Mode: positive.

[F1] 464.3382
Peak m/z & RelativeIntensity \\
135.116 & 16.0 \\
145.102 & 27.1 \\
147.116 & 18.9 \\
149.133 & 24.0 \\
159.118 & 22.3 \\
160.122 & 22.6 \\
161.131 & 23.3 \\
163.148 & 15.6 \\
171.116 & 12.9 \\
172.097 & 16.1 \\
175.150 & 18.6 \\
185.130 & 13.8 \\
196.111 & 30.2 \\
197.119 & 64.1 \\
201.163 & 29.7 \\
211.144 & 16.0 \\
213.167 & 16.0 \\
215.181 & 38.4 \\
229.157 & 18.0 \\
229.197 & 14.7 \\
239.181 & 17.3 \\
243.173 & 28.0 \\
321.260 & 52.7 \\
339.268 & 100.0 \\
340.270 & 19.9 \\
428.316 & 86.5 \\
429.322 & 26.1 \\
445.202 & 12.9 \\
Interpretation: [M+H]+ of C27H45NO5; probably Ala-DCA, CC(NC(=O)CCC(C)C1CCC2C3CCC4CC(O)CCC4(C)C3CC(O)C12C)C(=O)O or a near isomer. Likely class: Steroids and steroid derivatives. It comes off at 334 s.
Fragment ions: m/z 428.316 C27H42NO3+ (2 H2O lost) | m/z 339.268 C24H35O+ | m/z 243.173 C17H23O+ | m/z 239.181 C18H23+ | m/z 229.197 C17H25+ | m/z 229.157 C16H21O+ | m/z 201.163 C15H21+ | m/z 196.111 C14H14N+ | m/z 172.097 C8H14NO3+ | m/z 171.116 C13H15+ | m/z 163.148 C12H19+ | m/z 161.131 C12H17+ | m/z 159.118 C12H15+ | m/z 149.133 C11H17+ | m/z 147.116 C11H15+ | m/z 145.102 C11H13+ | m/z 135.116 C10H15+

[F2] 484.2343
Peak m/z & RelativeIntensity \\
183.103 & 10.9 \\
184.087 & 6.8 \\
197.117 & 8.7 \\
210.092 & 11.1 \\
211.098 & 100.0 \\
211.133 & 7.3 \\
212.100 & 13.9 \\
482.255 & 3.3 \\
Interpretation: Tentatively CN(C(=O)Oc1cccc(-c2ccc(N3CCOCC3)cc2)c1)C1(c2ccnc(C#N)n2)CCCC1 or a related isomer (C28H29N5O3, [M+H]+). It comes off at 347 s.
Fragment ions: m/z 211.133 C12H19O3+ | m/z 211.098 C12H11N4+ | m/z 210.092 C14H12NO+ | m/z 197.117 C11H17O3+ | m/z 184.087 C11H10N3+ | m/z 183.103 C10H15O3+

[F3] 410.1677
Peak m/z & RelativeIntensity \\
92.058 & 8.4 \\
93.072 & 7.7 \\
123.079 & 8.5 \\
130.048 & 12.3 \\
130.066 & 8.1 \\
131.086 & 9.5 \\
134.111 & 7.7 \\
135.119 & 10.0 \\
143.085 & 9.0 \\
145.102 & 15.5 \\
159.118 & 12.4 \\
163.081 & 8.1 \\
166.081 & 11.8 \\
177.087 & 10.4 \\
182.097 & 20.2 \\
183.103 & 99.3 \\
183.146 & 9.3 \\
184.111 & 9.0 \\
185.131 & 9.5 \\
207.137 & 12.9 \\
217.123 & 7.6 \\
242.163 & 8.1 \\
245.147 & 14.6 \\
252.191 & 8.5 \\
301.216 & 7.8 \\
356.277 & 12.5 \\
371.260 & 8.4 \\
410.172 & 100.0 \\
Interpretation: Small ions: 145.102 C11H13+, 143.085 C11H11+, 131.086 C10H11+. Formula: undetermined. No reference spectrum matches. It comes off at 318 s.

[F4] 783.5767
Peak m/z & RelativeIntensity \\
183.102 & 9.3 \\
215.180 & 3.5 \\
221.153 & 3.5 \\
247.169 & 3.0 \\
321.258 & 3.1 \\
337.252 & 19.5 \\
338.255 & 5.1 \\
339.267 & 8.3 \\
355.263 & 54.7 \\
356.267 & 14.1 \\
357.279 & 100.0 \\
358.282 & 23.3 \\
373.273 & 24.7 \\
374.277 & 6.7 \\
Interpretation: Tentatively CC(CCC(=O)O)C1CCC2C3C(O)CC4CC(OC(=O)CCC(C)C5CCC6C7C(O)CC8CC(O)CCC8(C)C7CC(O)C56C)CCC4(C)C3CCC12C or a related isomer (C48H78O8, [M+H]+). It comes off at 360 s.
Possible structures for C48H78O8 [M+H]+ (probability): CC(CCC(=O)O)C1CCC2C3C(O)CC4CC(OC(=O)CCC(C)C5CCC6C7C(O)CC8CC(O)CCC8(C)C7CC(O)C56C)CCC4(C)C3CCC12C, p=0.38 | CC(CCC(=O)OC1CCC2(C)C(C1)CC(O)C1C2CC(O)C2(C)C(C(C)CCC(=O)O)CCC12)C1CCC2C3CCC4CC(O)CCC4(C)C3CC(O)C12C, p=0.10 | CC(CCC(=O)OC1CCC2(C)C(C1)CC(O)C1C2CC(O)C2(C)C(C(C)CCC(=O)O)CCC12)C1CCC2C3C(O)CC4CC(O)CCC4(C)C3CCC12C, p=0.07 | other, p=0.45
Fragment ions: m/z 373.273 C24H37O3+ | m/z 357.279 C24H37O2+ | m/z 355.263 C24H35O2+ | m/z 339.267 C24H35O+ | m/z 337.252 C24H33O+ | m/z 183.102 C10H15O3+

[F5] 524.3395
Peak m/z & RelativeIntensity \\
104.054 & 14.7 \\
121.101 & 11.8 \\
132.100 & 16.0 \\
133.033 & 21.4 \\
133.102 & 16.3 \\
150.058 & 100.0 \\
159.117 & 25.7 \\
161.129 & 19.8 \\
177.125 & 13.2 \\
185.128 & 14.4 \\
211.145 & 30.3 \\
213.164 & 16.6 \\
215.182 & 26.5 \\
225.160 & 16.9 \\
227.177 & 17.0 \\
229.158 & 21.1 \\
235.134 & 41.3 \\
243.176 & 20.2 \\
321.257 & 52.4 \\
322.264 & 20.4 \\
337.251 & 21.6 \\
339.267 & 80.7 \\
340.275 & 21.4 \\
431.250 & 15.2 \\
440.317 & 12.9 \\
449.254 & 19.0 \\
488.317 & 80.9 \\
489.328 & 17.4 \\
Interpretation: Tentatively Met-DCA, CSCCC(NC(=O)CCC(C)C1CCC2C3CCC4CC(O)CCC4(C)C3CC(O)C12C)C(=O)O or a related isomer (C29H49NO5S, [M+H]+). Likely class: Steroids and steroid derivatives. A better scan would help confirm this. It comes off at 357 s.
Possible structures for C29H49NO5S [M+H]+ (probability): Met-CDCA, CSCCC(NC(=O)CCC(C)C1CCC2C3C(O)CC4CC(O)CCC4(C)C3CCC12C)C(=O)O, p=0.08 | Met-DCA, CSCCC(NC(=O)CCC(C)C1CCC2C3CCC4CC(O)CCC4(C)C3CC(O)C12C)C(=O)O, p=0.05 | other, p=0.87
Fragment ions: m/z 488.317 C29H46NO3S+ (2 H2O lost) | m/z 339.267 C24H35O+ | m/z 243.176 C14H27OS+ | m/z 235.134 C14H19O3+ | m/z 229.158 C16H21O+ | m/z 215.182 C13H27S+ | m/z 213.164 C16H21+ | m/z 159.117 C12H15+ | m/z 150.058 C5H12NO2S+ | m/z 133.102 C10H13+ | m/z 133.033 C5H9O2S+ | m/z 121.101 C9H13+ | m/z 104.054 C4H10NS+

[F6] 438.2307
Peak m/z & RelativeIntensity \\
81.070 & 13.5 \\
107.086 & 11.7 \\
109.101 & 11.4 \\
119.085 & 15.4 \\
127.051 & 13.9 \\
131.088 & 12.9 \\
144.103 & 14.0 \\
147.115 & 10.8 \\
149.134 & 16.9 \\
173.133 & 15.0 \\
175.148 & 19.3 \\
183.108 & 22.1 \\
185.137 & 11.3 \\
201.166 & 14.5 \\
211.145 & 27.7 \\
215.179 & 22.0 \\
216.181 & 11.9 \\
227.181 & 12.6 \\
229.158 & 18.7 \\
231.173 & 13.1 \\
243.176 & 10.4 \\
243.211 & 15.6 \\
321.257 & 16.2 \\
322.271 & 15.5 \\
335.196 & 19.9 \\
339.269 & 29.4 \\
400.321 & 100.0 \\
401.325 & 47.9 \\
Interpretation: Small ions: 173.133 C13H17+, 149.134 C11H17+, 109.101 C8H13+, 107.086 C8H11+, 81.070 C6H9+. Formula: undetermined. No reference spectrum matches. It comes off at 321 s.

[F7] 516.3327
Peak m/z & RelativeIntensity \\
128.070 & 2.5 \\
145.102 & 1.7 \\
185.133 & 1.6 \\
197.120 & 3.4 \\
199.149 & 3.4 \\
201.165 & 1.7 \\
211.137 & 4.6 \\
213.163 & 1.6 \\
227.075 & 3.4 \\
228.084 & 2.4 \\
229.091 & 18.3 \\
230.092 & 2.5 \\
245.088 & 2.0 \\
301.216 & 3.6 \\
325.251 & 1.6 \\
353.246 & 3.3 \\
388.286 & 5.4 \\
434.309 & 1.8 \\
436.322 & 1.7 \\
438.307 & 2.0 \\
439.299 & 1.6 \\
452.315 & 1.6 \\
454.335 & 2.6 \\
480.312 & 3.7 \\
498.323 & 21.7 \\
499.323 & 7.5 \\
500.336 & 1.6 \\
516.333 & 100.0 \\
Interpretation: Best ion formula, uncertain: C30H46NO6+. A better scan would help confirm this. It comes off at 333 s.
Fragment ions: m/z 516.333 C30H46NO6+ precursor | m/z 498.323 C30H44NO5+ (H2O lost) | m/z 480.312 C30H42NO4+ (2 H2O lost) | m/z 452.315 C29H42NO3+ (CH2O2 + H2O lost) | m/z 436.322 C29H42NO2+ (CH4O4 lost) | m/z 388.286 C24H38NO3+ | m/z 353.246 C24H33O2+ | m/z 325.251 C23H33O+ | m/z 301.216 C20H29O2+ | m/z 213.163 C16H21+ | m/z 201.165 C15H21+ | m/z 199.149 C15H19+ | m/z 185.133 C14H17+ | m/z 145.102 C11H13+ | m/z 128.070 C6H10NO2+

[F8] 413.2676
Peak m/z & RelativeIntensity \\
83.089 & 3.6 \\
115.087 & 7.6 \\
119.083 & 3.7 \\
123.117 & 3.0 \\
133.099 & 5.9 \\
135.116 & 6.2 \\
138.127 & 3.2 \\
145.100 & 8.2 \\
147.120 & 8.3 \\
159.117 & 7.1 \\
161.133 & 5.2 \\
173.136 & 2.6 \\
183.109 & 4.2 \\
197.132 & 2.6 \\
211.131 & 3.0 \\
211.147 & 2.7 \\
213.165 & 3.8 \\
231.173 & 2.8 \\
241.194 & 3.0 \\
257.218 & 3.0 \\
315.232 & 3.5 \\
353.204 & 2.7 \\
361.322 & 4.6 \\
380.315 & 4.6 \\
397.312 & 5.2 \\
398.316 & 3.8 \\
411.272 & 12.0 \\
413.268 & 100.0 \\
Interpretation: Best ion formula, uncertain: C24H38NaO4+. It comes off at 327 s.

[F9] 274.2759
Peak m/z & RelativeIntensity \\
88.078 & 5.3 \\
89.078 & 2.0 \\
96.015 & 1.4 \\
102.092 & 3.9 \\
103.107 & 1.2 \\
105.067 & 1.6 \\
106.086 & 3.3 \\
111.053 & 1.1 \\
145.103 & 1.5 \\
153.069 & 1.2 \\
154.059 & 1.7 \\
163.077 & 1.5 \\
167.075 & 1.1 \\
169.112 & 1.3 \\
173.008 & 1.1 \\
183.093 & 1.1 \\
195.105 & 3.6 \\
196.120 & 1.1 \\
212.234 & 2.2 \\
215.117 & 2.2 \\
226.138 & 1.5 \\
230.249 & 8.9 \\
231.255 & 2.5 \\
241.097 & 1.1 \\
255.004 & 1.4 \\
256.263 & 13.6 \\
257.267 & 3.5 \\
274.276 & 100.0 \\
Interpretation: Best ion formula, uncertain: C16H36NO2+. It comes off at 313 s.

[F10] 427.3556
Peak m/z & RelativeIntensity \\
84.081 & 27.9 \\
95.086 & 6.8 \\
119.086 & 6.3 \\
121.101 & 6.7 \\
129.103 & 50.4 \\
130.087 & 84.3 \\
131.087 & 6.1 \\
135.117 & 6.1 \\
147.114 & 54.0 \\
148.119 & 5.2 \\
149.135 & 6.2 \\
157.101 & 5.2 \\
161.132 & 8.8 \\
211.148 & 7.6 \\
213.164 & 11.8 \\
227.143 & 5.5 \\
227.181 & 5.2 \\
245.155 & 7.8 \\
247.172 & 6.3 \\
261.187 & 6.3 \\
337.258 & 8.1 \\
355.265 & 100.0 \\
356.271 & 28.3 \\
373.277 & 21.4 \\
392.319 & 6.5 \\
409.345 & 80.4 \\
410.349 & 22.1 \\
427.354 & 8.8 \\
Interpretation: Best ion formula, uncertain: C24H47N2O4+. It comes off at 312 s.
Fragment ions: m/z 427.354 C24H47N2O4+ precursor | m/z 409.345 C24H45N2O3+ (H2O lost) | m/z 227.181 C17H23+ | m/z 227.143 C16H19O+ | m/z 213.164 C16H21+ | m/z 211.148 C16H19+ | m/z 161.132 C12H17+ | m/z 157.101 C12H13+ | m/z 147.114 C6H15N2O2+ | m/z 135.117 C10H15+ | m/z 130.087 C6H12NO2+ | m/z 129.103 C6H13N2O+ | m/z 121.101 C9H13+ | m/z 119.086 C9H11+ | m/z 95.086 C7H11+ | m/z 84.081 C5H10N+

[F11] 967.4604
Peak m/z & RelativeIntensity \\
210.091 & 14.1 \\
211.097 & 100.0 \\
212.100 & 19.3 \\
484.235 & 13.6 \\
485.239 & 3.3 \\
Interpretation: Best ion formula, uncertain: C56H59N10O6+. Another ion of the same compound would help confirm this. It comes off at 346 s.
Fragment ions: m/z 210.091 C14H12NO+

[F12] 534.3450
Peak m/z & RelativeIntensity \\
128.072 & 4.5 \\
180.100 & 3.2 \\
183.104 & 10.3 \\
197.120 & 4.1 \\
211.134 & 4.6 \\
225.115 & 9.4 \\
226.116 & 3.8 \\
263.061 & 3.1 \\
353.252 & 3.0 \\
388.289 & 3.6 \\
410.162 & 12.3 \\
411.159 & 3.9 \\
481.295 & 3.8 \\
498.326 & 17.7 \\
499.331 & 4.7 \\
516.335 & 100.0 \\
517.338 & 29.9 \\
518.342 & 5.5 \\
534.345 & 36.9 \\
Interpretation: Ion formula C30H48NO7+; adduct and structure open. A better scan would help confirm this. It comes off at 324 s.
Fragment ions: m/z 534.345 C30H48NO7+ precursor | m/z 516.335 C30H46NO6+ (H2O lost) | m/z 211.134 C12H19O3+ | m/z 128.072 C6H10NO2+

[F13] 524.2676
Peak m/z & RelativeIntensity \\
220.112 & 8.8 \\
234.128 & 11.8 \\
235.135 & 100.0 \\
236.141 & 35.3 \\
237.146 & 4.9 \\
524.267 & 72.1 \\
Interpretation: Best ion formula, uncertain: C30H38NO7+. A better scan would help confirm this. It comes off at 321 s.
Possible structures for C30H37NO7 [M+H]+ (probability): COC1=CCC2(C)C3(C)c4[nH]c5ccccc5c4CC3CCC2(O)C12CC(=O)C(O)(C(C)(C)OC(C)=O)O2, p=0.22 | other, p=0.78
Fragment ions: m/z 524.267 C30H38NO7+ precursor | m/z 234.128 C17H16N+ | m/z 220.112 C16H14N+

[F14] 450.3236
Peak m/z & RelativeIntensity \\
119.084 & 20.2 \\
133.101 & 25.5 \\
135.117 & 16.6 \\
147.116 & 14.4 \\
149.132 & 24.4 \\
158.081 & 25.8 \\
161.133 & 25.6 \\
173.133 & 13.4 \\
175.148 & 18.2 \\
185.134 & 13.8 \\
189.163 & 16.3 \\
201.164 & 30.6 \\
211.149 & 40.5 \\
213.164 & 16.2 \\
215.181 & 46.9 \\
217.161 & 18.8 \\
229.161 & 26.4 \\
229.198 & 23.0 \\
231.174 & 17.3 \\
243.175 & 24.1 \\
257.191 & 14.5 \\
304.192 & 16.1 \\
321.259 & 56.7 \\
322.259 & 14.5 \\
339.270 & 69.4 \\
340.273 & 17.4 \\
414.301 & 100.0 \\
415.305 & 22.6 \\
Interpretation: Likely Glycoursodeoxycholic acid, CC(CCC(=O)NCC(=O)O)C1CCC2C3C(O)CC4CC(O)CCC4(C)C3CCC12C (C26H43NO5, [M+H]+). Likely class: Steroids and steroid derivatives. It comes off at 325 s.
Possible structures for C26H43NO5 [M+H]+ (probability): Glycoursodeoxycholic acid, CC(CCC(=O)NCC(=O)O)C1CCC2C3C(O)CC4CC(O)CCC4(C)C3CCC12C, p=0.81 | glycodeoxycholic acid, CC(CCC(=O)NCC(=O)O)C1CCC2C3CCC4CC(O)CCC4(C)C3CC(O)C12C, p=0.03 | other, p=0.16
Fragment ions: m/z 414.301 C26H40NO3+ (2 H2O lost) | m/z 339.270 C24H35O+ | m/z 322.259 C16H36NO5+ | m/z 321.259 C24H33+ | m/z 304.192 C18H26NO3+ | m/z 257.191 C18H25O+ | m/z 243.175 C17H23O+ | m/z 231.174 C16H23O+ | m/z 213.164 C16H21+ | m/z 211.149 C16H19+ | m/z 201.164 C15H21+ | m/z 189.163 C14H21+ | m/z 175.148 C13H19+ | m/z 173.133 C13H17+ | m/z 161.133 C12H17+ | m/z 158.081 C7H12NO3+ | m/z 149.132 C11H17+ | m/z 147.116 C11H15+ | m/z 135.117 C10H15+ | m/z 133.101 C10H13+ | m/z 119.084 C9H11+

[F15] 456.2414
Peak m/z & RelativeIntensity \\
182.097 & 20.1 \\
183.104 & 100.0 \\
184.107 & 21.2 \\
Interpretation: Ranked ion formulas (unconfirmed): C26H35ClN3O2+ (score 0.18, explains 100%). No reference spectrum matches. It comes off at 320 s.

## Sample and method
Sample origin: Mus musculus
Mass spectrometer: impact
Study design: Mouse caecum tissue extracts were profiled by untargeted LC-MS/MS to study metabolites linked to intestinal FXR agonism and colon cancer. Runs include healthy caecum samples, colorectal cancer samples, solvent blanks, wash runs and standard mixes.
Extract: methanol-water (1:1)
Health: healthy
Method: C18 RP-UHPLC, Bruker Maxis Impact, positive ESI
Material: caecum tissue
Data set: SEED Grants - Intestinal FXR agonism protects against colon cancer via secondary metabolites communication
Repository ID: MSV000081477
